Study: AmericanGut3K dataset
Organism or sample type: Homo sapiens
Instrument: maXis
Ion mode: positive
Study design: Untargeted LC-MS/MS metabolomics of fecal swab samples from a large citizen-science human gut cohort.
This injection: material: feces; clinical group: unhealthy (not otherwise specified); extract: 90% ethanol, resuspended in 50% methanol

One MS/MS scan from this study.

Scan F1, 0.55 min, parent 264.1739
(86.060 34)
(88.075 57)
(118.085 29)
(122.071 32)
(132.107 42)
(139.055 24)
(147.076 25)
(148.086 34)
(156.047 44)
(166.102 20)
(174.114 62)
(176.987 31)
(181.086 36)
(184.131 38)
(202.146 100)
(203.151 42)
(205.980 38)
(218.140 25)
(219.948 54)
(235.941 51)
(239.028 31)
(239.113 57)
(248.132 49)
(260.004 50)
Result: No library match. No formula scored well. Low-mass fragments fit 139.055 C11H7+, 118.085 C5H12NO2+, 88.075 C4H10NO+, 86.060 C4H8NO+.
